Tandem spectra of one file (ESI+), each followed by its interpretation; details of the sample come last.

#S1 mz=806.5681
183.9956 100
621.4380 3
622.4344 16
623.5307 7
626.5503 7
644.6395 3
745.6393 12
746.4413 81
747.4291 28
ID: Tentative composition C46H81NO8P+. This scan alone may not settle the call. Some main peaks are unassigned, so the spectrum may be mixed. RT = 17.9 min

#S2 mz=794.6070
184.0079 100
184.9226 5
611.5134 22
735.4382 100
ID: The ion is C46H85NO7P+. This scan alone may not settle the call. RT = 20.1 min

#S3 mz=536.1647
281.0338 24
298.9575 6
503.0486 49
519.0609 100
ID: Likely siloxane background ion. This scan alone may not settle the call. RT = 18.7 min

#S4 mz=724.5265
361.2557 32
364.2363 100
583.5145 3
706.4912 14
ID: Tentative composition C41H75NO7P+. Class: Glycerophospholipids. This scan alone may not settle the call. RT = 20.3 min.
Peak formulas, by exact mass: 706.4912: C41H71O7P+•

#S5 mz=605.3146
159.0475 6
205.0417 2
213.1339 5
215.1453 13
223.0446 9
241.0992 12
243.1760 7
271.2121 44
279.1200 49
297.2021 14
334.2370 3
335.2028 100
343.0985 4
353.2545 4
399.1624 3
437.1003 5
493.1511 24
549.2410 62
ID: The ion is C33H51O6P2+. This scan alone may not settle the call. RT = 20.1 min

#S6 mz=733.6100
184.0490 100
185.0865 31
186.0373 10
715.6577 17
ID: Tentative composition C42H86O7P+. RT = 20.6 min

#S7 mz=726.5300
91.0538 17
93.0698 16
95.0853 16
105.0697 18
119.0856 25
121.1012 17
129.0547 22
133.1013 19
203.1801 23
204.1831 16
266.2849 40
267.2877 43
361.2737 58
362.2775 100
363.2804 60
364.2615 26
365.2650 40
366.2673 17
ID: Fragments with one fitting formula: 133.1013 C10H13+, 129.0547 C6H9O3+, 121.1012 C9H13+, 119.0856 C9H11+, 105.0697 C8H9+, 95.0853 C7H11+, 93.0698 C7H9+, 91.0538 C7H7+. Possible markers: 91.0538 (benzyl or tropylium). No formula scored well. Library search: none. RT = 20.2 min

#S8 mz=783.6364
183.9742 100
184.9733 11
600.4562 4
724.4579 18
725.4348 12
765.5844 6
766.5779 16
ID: Tentative composition C45H88N2O6P+. This scan alone may not settle the call. RT = 20.8 min

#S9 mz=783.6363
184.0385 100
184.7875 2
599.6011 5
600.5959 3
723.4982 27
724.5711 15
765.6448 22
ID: Probably SM 40:3;O2, C45H87N2O6P, as [M+H]+. This scan alone may not settle the call. RT = 20.8 min.
Peak formulas, by exact mass: 184.0385: C11H6NO2+

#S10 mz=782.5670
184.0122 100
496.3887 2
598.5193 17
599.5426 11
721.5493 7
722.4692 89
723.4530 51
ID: Tentative composition C44H81NO8P+. This scan alone may not settle the call. Some main peaks are unassigned, so the spectrum may be mixed. RT = 19.0 min

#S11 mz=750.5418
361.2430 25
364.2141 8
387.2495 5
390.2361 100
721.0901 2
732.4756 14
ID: The ion is C43H77NO7P+. This scan alone may not settle the call. RT = 20.5 min.
Peak formulas, by exact mass: 387.2495: C17H40O7P+

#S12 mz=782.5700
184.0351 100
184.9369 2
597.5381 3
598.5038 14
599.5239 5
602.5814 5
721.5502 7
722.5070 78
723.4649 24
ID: Tentative composition C44H81NO8P+. This scan alone may not settle the call. RT = 19.3 min

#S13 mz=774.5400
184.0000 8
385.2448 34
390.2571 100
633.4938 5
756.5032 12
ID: Tentative composition C45H77NO7P+. This scan alone may not settle the call. RT = 19.9 min.
Peak formulas, by exact mass: 184.0000: C3H7NO6P+

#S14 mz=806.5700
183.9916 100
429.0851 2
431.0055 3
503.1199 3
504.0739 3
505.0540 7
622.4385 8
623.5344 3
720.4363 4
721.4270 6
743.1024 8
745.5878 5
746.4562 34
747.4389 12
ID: Tentative composition C46H81NO8P+. This scan alone may not settle the call. RT = 18.1 min.
Peak formulas, by exact mass: 183.9916: C7H5O4P+•

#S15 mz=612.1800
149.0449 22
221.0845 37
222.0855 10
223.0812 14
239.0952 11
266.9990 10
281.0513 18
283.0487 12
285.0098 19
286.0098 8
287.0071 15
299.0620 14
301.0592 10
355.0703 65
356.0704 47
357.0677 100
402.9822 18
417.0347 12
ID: Fragments with one fitting formula: 149.0449 C5H9O5+. No formula scored well. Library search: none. RT = 20.3 min

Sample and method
Sample origin: Homo sapiens
Instrument: LTQ Velos ETD
Method: LC-MS/MS lipidomics, positive mode
Material: blood plasma
Clinical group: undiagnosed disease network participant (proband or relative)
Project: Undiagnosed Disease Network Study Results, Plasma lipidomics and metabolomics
